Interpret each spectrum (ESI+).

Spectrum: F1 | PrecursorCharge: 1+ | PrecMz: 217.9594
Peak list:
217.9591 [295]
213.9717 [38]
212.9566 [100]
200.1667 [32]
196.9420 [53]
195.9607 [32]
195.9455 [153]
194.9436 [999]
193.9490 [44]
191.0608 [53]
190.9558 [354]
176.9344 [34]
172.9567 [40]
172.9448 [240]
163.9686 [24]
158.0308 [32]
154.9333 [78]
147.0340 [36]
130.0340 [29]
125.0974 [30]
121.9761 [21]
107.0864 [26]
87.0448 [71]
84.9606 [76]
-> Likely inorganic or metal-containing ion. Estimated probability 0.80. tR 50 s.

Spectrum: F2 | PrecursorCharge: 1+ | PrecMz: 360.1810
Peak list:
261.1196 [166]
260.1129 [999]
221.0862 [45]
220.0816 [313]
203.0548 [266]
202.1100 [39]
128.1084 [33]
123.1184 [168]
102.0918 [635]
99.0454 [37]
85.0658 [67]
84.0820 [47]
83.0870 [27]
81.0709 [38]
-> Ion formula probably C20H26NO5+. This scan alone may not settle the call. Some main peaks are unassigned, so the spectrum may be mixed. tR 54 s.

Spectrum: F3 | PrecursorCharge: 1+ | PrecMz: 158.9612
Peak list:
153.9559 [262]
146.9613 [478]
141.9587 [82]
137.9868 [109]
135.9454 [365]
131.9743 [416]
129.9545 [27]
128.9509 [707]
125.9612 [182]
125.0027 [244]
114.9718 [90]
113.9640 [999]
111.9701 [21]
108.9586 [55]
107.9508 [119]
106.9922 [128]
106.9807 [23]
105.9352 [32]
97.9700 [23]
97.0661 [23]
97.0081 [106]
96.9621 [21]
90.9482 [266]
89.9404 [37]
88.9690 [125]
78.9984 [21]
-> Likely inorganic or metal-containing ion. Estimated probability 0.80. tR 54 s.

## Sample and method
Listed for the study as a whole: Homo sapiens, environmental samples
Acquired on: Orbitrap (Q-Exactive)
Preparation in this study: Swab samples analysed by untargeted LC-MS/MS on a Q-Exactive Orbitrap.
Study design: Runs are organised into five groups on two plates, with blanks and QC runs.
Run details: material: swab
